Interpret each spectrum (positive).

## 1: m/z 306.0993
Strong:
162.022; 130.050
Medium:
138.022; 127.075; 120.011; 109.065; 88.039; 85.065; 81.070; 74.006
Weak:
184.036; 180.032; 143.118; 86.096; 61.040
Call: Best ion formula, uncertain: C12H20NO6S+. Retention 56 s.

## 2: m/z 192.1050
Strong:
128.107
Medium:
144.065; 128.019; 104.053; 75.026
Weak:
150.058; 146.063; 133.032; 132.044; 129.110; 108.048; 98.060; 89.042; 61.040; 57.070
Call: C8H18NO2S+; most likely C8H17NO2S as [M+H]+. No structure assigned. Retention 57 s.

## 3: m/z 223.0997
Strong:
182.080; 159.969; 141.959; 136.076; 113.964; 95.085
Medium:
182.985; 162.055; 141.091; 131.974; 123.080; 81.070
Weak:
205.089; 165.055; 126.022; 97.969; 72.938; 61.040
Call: Best ion formula, uncertain: C9H19O4S+. The call may need more than this one scan. Some main peaks are unassigned, so the spectrum may be mixed. Retention 57 s.

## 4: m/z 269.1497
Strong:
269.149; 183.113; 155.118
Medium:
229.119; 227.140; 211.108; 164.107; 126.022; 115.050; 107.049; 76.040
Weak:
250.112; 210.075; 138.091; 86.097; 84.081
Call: Best ion formula, uncertain: C13H21N2O4+. A better scan would help confirm this. Retention 58 s.

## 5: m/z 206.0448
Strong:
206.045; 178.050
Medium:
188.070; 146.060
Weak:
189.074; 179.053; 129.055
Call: [M+H]+ of C10H7NO4, probably xanthurenic acid, O=C(O)c1cc(O)c2cccc(O)c2n1. Likely class: Quinolines and derivatives. Retention 58 s.
Structure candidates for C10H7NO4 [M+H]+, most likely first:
0.75 xanthurenic acid, O=C(O)c1cc(O)c2cccc(O)c2n1
0.25 other

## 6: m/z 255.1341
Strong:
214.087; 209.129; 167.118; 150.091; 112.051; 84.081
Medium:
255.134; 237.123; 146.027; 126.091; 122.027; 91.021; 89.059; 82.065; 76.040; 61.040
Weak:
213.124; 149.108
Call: C12H19N2O4+; most likely C12H18N2O4 as [M+H]+. No structure assigned. Likely class: Carboxylic acids and derivatives. Retention 58 s.
Structure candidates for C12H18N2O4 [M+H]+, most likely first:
0.30 2-acetamido-6-(5-oxo-2H-pyrrol-1-yl)hexanoic acid, CC(=O)NC(CCCCN1CC=CC1=O)C(=O)O
0.03 CC#CC(=O)NCCCCC(NC(C)=O)C(=O)O (in silico)
0.67 other

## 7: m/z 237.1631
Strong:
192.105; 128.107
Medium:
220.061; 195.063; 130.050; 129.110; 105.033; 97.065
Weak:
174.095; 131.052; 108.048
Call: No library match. Formula candidates: C10H25N2O2S+ (50% of fragment height). Mass differences fit C2H7N to 192.105. Retention 59 s.

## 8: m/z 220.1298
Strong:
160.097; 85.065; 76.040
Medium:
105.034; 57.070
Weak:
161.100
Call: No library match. Formula candidates: C8H18N3O4+ (81% of fragment height). Low-mass fragments fit 160.097 C7H14NO3+, 85.065 C5H9O+, 76.040 C2H6NO2+. Retention 60 s.

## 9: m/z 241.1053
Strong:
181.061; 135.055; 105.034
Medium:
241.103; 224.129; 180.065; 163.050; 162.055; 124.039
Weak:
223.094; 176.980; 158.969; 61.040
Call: Best ion formula, uncertain: C10H18NaO5+. This ion alone may not settle the call. Some main peaks are unassigned, so the spectrum may be mixed. Retention 60 s.

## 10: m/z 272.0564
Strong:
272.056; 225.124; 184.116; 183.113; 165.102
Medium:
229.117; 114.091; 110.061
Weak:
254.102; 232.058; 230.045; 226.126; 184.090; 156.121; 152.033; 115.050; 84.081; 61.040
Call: Composition C9H15NNaO5S+; not identified further. This ion alone may not settle the call. Some main peaks are unassigned, so the spectrum may be mixed. Retention 60 s.

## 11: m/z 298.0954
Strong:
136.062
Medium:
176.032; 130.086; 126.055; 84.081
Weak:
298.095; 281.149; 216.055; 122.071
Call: C11H16N5O3S+; most likely C11H15N5O3S as [M+H]+. No structure assigned. A better scan would help confirm this. Retention 61 s.
Structure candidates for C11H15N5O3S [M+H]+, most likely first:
0.35 5'-methylthioadenosine, CSCC1OC(n2cnc3c(N)ncnc32)C(O)C1O
0.65 other

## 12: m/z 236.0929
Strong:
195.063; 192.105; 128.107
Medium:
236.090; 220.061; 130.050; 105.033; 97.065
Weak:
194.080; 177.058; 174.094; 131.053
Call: Best ion formula, uncertain: C12H14NO4+. The call may need more than this one scan. Retention 61 s.

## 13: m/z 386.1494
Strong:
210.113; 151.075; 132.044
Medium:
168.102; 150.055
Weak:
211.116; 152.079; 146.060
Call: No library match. Formula: undetermined. Low-mass fragments fit 168.102 C9H14NO2+. Retention 61 s.

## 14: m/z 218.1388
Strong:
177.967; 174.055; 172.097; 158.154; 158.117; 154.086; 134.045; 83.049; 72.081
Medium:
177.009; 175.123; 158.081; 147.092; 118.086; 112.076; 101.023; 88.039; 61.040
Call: Composition C10H20NO4+; not identified further. Retention 62 s.

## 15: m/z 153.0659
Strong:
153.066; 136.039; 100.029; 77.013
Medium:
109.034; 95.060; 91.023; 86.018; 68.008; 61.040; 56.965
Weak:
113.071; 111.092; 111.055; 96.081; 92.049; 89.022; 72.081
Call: C7H9N2O2+; most likely C7H8N2O2 as [M+H]+. No structure assigned. Retention 63 s.

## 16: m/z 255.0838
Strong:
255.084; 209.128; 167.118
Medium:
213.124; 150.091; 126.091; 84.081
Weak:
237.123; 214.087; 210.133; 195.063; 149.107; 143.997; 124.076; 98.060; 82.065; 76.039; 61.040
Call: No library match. Formula: undetermined. Low-mass fragments fit 124.076 C7H10NO+, 84.081 C5H10N+, 82.065 C5H8N+. Commonly read as 84.081 (lysine or pipecolate immonium), though other structures fit. Retention 64 s.

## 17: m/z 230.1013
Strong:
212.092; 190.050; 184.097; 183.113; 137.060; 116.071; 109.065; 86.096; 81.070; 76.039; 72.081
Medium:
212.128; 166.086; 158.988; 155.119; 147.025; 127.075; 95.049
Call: Tentatively the lipid FA 8:2;O2 amide of glycine (C10H15NO5, [M+H]+). Retention 66 s.

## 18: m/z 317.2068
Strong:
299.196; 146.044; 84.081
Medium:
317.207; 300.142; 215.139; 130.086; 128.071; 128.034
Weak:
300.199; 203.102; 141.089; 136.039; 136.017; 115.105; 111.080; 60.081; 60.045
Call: C15H29N2O5+; most likely C15H28N2O5 as [M+H]+. No structure assigned. Retention 67 s.
Structure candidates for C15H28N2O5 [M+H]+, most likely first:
0.28 9-[[(5S)-5-amino-5-carboxypentyl]amino]-9-oxononanoic acid, NC(CCCCNC(=O)CCCCCCCC(=O)O)C(=O)O
0.10 9-[[(1S)-5-amino-1-carboxypentyl]amino]-9-oxononanoic acid, NCCCCC(NC(=O)CCCCCCCC(=O)O)C(=O)O (in silico)
0.62 other

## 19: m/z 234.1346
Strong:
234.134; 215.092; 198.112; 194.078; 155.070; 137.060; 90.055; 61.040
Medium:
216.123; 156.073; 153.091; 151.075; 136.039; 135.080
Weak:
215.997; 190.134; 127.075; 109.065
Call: Best ion formula, uncertain: C10H20NO5+. Retention 67 s.

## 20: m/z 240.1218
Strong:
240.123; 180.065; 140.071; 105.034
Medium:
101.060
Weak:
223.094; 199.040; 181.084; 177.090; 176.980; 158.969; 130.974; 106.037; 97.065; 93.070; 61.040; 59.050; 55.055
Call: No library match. Formula: undetermined. Low-mass fragments fit 140.071 C7H10NO2+, 101.060 C5H9O2+, 97.065 C6H9O+. Retention 69 s.

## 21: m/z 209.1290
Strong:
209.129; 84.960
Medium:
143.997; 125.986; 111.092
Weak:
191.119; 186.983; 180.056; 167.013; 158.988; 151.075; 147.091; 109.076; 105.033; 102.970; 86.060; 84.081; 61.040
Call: Best ion formula, uncertain: C11H17N2O2+. Possibly formed in the source. Retention 70 s.

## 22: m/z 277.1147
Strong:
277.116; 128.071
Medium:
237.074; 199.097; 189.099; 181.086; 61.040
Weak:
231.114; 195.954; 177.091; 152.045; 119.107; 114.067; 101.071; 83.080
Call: Best ion formula, uncertain: C12H18N2NaO4+. A better scan would help confirm this. Retention 70 s.

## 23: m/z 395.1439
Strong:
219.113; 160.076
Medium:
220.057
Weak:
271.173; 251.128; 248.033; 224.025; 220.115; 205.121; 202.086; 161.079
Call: C18H23N2O8+; most likely C18H22N2O8 as [M+H]+. No structure assigned. Likely class: Organooxygen compounds. Retention 70 s.
Structure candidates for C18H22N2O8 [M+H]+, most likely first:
0.50 CC(=O)NCCc1c[nH]c2ccc(OC3OC(C(=O)O)C(O)C(O)C3O)cc12
0.50 other

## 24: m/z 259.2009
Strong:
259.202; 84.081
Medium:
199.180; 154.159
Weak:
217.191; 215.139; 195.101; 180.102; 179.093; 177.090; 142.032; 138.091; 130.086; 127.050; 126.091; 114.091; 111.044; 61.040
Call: [M+H]+ of C13H26N2O3, probably 2-acetamido-6-(pentylamino)hexanoic acid, CCCCCNCCCCC(NC(C)=O)C(=O)O. Likely class: Carboxylic acids and derivatives. Retention 71 s.
Structure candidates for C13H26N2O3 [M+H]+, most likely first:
0.71 2-acetamido-6-(pentylamino)hexanoic acid, CCCCCNCCCCC(NC(C)=O)C(=O)O
0.29 other

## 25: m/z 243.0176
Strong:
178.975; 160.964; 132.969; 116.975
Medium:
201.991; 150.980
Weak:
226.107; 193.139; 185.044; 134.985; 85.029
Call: Likely inorganic or metal-containing ion. Retention 71 s.

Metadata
Organism: Rattus norvegicus
MS platform: Q Exactive
Preparation in this study: Thermo Q Exactive, C18 reversed-phase UHPLC, positive polarity LC-MS/MS, 5 uL injection.
This injection: method: C18 RP-UHPLC, Q Exactive, positive mode; material: urine
Tags: Urine, Plasma, metabolomics
